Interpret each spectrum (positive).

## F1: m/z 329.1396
128.0637:4 131.0462:4 149.0609:4[C9H9O2+] 155.0910:6 171.0804:5[C12H11O+] 175.0381:19 184.0481:4 185.0548:5 197.0702:3 199.0347:4 199.0771:31 227.0701:100[C14H11O3+] 228.0742:13 230.0925:3 239.0735:3 245.0822:32[C14H13O4+] 246.0868:7 266.0727:4 271.1021:8 285.1120:5[C17H17O4+] 327.1632:16 329.1394:13[C19H21O5+ precursor]
Annotation: Ion C19H21O5+, likely [M+H]+ of C19H20O5; structure open. A better scan would help confirm this. Retention time: 6.6 min.

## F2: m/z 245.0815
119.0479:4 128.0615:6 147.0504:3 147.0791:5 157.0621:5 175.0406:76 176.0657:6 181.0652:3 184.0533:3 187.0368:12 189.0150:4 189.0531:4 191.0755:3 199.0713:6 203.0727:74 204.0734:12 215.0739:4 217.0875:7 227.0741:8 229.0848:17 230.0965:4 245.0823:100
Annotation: Ion formula C14H13O4+; adduct and structure open. A better scan would help confirm this. Retention time: 5.9 min.

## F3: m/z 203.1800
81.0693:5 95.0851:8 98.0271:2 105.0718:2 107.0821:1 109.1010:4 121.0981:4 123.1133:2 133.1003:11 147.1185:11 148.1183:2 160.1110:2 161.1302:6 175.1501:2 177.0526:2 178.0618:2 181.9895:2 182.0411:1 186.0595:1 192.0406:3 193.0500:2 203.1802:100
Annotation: Ion formula C15H23+; adduct and structure open. Retention time: 6.9 min.

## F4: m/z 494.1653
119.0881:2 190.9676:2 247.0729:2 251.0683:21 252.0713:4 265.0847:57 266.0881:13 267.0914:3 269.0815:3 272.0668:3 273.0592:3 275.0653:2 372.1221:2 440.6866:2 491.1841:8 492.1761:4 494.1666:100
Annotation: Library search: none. Formula candidates: C21H29NNaO11+ (score 0.33, explains 71%). Retention time: 6.9 min.

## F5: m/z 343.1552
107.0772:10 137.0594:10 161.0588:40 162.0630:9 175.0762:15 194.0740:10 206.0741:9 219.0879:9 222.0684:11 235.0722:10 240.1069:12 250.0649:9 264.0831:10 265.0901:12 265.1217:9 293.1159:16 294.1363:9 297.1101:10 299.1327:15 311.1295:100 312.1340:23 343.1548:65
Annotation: Ion formula C20H23O5+; adduct and structure open. A better scan would help confirm this. Retention time: 5.7 min.

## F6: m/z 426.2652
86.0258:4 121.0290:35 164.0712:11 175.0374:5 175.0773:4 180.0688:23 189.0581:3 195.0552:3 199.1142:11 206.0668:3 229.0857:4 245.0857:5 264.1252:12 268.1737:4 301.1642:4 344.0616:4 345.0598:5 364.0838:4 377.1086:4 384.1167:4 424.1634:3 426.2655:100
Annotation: Best ion formula, uncertain: C26H36NO4+. Retention time: 6.5 min.

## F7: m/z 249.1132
103.0523:2 117.0584:2 120.9543:2 125.8572:2 150.0656:2 161.0352:3 164.0443:2 172.9798:2 174.0687:2 175.0742:4 189.0546:3[C11H9O3+] 193.0486:5 193.0835:2 201.0529:7 203.0213:2 216.0801:2 217.0883:2 219.0662:22[C12H11O4+] 220.0698:2 231.1029:4[C14H15O3+] 234.1266:5 249.1124:100[C14H17O4+ precursor]
Annotation: Best ion formula, uncertain: C14H17O4+. Retention time: 6.6 min.
Chance of each structure for C14H16O4 [M+H]+: 0.15 Antrocamphin B, COc1cc(OC)c(OC)c(C)c1C#CC(C)=O; 0.85 none of these

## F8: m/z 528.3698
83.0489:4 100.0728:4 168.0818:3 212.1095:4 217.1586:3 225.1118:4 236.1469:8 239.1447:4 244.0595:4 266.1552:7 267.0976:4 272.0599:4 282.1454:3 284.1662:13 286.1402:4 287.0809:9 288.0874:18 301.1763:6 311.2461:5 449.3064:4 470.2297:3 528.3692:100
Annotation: Best ion formula, uncertain: C32H50NO5+. Retention time: 6.5 min.

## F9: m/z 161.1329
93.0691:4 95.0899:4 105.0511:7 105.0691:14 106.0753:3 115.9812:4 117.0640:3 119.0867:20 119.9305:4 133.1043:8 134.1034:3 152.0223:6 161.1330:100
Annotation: Ion formula C12H17+; adduct and structure open. A better scan would help confirm this. Retention time: 6.5 min.

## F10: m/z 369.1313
125.0510:1 175.0385:2[C10H7O3+] 181.0869:1[C10H13O3+] 187.0393:2[C11H7O3+] 196.1105:1 203.0703:8[C12H11O3+] 204.0668:1 267.0636:12[C14H12NaO4+] 268.0669:1 270.0784:1 285.0316:1 285.0738:10[C14H14NaO5+] 286.0761:1 308.0923:1 326.1088:1 328.0875:1 329.0986:1 356.1270:1 369.1301:100[C19H22NaO6+ precursor]
Annotation: Tentatively CC(C)CC(=O)OC1c2c(ccc3ccc(=O)oc23)OC(C)(C)C1O or a related isomer (C19H22O6, [M+Na]+). Class: Coumarins and derivatives. Retention time: 5.8 min.
Chance of each structure for C19H22O6 [M+Na]+: 0.08 CCC(C)C(=O)OC1c2c(ccc3ccc(=O)oc23)OC(C)(C)C1O; 0.04 CC(C)CC(=O)OC1c2c(ccc3ccc(=O)oc23)OC(C)(C)C1O; 0.04 CCC(C)C(=O)OC1C(O)c2c(ccc3ccc(=O)oc23)OC1(C)C; 0.84 none of these

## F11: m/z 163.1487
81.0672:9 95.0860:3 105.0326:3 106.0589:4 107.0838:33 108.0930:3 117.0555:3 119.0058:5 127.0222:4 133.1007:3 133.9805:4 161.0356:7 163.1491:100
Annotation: Ion formula C12H19+; adduct and structure open. A better scan would help confirm this. Retention time: 6.2 min.

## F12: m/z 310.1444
211.0667:2 226.0875:7[C14H12NO2+] 254.0356:3 254.0811:100[C15H12NO3+] 255.0854:12 257.0696:2 266.0706:3 310.1465:15[C19H20NO3+ precursor]
Annotation: Ion formula C19H20NO3+; adduct and structure open. A better scan would help confirm this. Retention time: 6.7 min.

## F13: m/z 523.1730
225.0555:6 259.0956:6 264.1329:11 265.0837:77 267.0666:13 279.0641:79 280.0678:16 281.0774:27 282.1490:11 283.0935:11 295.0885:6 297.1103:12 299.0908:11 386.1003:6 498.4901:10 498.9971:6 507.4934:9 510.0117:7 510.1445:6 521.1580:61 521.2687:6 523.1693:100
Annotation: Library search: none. Formula candidates: C22H32N2NaO9S+ (score 0.08, explains 79%). Retention time: 6.2 min.

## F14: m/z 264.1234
113.0601:100[C6H9O2+] 114.0627:13 124.0408:7 134.0599:64[C8H8NO+] 135.0616:11 179.0834:7 179.1426:8 180.0820:8[C13H10N+] 181.0929:19 184.1130:23[C13H14N+] 189.0536:6 194.0884:6 196.1092:10[C11H16O3+•] 198.1384:6 208.1206:6 216.9774:16 219.1047:8 220.0642:7 226.9938:8 238.1026:6 245.0825:6 264.1195:10
Annotation: Ion C14H18NO4+, likely [M+H]+ of C14H17NO4; structure open. Retention time: 6.9 min.

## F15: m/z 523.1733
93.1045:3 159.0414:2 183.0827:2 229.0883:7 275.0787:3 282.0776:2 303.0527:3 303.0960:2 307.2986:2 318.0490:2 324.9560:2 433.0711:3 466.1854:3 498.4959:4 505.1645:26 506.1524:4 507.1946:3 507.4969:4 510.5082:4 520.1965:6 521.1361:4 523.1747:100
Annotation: Best ion formula, uncertain: C30H28NaO7+. A better scan would help confirm this. Retention time: 5.7 min.

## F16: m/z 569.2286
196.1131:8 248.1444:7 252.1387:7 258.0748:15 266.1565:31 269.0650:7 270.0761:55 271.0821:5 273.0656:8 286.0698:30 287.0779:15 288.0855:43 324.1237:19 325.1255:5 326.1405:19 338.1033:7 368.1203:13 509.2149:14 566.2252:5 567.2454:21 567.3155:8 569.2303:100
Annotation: Best ion formula, uncertain: C33H33N2O7+. A better scan would help confirm this. Retention time: 6.9 min.

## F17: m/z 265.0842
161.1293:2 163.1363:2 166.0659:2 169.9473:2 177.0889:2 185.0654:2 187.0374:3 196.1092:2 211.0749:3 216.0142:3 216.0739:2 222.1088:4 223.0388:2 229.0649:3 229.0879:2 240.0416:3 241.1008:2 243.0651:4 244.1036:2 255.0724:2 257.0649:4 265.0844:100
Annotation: Ion formula C15H14NaO3+; adduct and structure open. This ion alone may not settle the call. Retention time: 5.4 min.

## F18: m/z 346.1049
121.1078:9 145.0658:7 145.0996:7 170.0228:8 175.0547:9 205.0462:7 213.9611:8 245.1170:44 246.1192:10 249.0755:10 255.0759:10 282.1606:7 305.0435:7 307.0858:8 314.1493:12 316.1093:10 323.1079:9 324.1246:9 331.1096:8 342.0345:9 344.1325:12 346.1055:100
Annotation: Best ion formula, uncertain: C19H17NNaO4+. This ion alone may not settle the call. Retention time: 6.6 min.

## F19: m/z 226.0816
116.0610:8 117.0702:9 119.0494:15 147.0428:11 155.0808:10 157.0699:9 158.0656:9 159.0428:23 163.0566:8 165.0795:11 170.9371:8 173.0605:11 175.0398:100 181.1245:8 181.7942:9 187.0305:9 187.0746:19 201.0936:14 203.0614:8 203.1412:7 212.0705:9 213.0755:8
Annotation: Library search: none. Formula: undetermined. Retention time: 6.8 min.

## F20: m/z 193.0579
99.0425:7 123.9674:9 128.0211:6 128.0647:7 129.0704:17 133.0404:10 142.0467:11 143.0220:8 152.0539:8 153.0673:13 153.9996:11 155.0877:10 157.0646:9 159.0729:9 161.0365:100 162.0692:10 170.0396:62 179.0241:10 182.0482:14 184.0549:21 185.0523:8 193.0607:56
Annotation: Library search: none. Formula: undetermined. Fragments with one fitting formula: 129.0704 C10H9+. Retention time: 6.6 min.

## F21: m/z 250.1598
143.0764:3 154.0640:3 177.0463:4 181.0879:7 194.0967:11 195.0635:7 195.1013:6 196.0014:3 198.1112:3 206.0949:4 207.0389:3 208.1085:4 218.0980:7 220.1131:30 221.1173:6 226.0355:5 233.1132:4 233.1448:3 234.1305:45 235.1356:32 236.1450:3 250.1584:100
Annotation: Best ion formula, uncertain: C18H20N+. The call may need more than this one scan. Retention time: 6.5 min.

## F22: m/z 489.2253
189.0558:2[C11H9O3+] 259.0966:2[C15H15O4+] 260.1006:1 261.1870:1 264.1019:3 265.1010:1[C21H13+] 373.1795:4[C25H25O3+] 374.1771:2 399.2289:1[C26H32NaO2+] 401.2455:10[C26H34NaO2+] 402.2491:3 419.2547:1 427.2245:2[C27H32NaO3+] 428.2334:1 445.2355:12[C27H34NaO4+] 446.2383:5 447.2422:1 469.1642:2 469.2479:1 486.2714:1 487.1908:1 489.2248:100[C28H34NaO6+ precursor]
Annotation: Ion C28H34NaO6+, likely [M+Na]+ of C28H34O6; structure open. Retention time: 5.6 min.

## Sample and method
Species: Citrus sinensis
Acquired on: maXis 4G
Preparation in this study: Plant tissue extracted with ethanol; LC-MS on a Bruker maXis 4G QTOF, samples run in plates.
Run details: strain: Hamlin; genotype: rootstock: Swingle; material: Roots; hlb disease rating: 3
Study: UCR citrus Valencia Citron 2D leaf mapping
